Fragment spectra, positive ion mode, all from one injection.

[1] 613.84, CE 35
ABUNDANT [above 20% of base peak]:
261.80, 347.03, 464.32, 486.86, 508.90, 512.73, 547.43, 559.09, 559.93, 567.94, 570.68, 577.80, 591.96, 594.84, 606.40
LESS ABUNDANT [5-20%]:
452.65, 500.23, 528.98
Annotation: Likely inorganic or metal-containing ion. (p = 0.65) The spectrum may be mixed. RT 2896 s.

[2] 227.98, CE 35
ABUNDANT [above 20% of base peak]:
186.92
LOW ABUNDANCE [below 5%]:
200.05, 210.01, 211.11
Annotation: Likely inorganic or metal-containing ion. (p = 0.65). RT 2899 s.

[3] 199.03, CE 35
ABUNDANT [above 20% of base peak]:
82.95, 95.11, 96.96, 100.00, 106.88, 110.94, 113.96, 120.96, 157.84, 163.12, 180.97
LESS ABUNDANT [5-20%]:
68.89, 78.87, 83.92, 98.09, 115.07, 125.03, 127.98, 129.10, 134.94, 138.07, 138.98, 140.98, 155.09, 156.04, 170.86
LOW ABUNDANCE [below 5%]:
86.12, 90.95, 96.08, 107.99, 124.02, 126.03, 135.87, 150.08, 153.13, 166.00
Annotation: Likely inorganic or metal-containing ion. (p = 0.65). RT 2924 s.

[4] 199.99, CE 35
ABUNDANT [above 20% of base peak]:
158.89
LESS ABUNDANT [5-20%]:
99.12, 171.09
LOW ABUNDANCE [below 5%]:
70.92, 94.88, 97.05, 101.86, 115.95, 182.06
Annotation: Likely inorganic or metal-containing ion. (p = 0.65). RT 2955 s.

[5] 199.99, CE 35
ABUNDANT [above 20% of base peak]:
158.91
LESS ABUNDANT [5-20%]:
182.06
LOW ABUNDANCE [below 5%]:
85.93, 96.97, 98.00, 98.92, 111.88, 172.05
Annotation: Likely inorganic or metal-containing ion. (p = 0.65) The spectrum may be mixed. RT 2979 s.

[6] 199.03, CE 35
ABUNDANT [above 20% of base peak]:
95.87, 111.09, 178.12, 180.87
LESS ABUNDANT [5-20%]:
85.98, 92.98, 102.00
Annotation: Likely inorganic or metal-containing ion. (p = 0.65). RT 3023 s.

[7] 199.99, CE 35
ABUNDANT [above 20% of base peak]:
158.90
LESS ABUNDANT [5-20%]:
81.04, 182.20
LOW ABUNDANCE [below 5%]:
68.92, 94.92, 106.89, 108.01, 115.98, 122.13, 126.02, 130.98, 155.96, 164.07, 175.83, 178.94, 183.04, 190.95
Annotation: Likely inorganic or metal-containing ion. (p = 0.65). RT 3038 s.

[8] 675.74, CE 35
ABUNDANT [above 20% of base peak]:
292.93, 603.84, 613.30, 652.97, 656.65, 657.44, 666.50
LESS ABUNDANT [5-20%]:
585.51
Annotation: Likely inorganic or metal-containing ion. (p = 0.65). RT 3056 s.

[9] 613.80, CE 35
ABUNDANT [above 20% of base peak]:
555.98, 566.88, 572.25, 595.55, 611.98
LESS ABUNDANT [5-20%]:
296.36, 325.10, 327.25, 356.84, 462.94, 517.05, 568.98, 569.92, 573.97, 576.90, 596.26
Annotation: Likely inorganic or metal-containing ion. (p = 0.65) The spectrum may be mixed. RT 3070 s.

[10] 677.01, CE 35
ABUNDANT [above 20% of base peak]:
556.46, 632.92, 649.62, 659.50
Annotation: Likely inorganic or metal-containing ion. (p = 0.65). RT 3088 s.

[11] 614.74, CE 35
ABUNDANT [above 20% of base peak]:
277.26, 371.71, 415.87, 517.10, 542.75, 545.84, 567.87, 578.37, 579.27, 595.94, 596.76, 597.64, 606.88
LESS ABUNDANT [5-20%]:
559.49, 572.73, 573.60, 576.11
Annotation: Likely inorganic or metal-containing ion. (p = 0.65). RT 3103 s.

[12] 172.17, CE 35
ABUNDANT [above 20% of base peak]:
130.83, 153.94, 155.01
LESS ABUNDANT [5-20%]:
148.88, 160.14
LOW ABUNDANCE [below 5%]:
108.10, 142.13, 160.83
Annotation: Ion formula probably C10H22NO+. RT 3123 s.

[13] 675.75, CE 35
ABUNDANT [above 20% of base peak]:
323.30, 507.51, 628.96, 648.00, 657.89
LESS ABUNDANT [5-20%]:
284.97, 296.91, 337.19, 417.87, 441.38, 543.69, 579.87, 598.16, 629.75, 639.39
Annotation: Likely inorganic or metal-containing ion. (p = 0.65). RT 3130 s.

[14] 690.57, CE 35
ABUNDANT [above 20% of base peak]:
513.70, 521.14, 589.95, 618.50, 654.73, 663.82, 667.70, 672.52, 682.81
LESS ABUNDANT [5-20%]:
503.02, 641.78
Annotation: Likely inorganic or metal-containing ion. (p = 0.65). RT 3151 s.

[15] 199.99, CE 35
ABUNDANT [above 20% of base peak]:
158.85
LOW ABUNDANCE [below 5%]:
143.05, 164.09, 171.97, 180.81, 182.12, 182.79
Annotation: Likely inorganic or metal-containing ion. (p = 0.65). RT 3153 s.

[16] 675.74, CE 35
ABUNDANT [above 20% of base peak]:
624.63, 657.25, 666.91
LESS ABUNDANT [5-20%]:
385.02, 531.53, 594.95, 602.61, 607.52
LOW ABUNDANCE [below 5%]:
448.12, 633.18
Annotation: Likely inorganic or metal-containing ion. (p = 0.65). RT 3176 s.

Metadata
Acquired on: LTQ-FT (Thermo Fisher Scientific)
Run details: a blank or control run
Data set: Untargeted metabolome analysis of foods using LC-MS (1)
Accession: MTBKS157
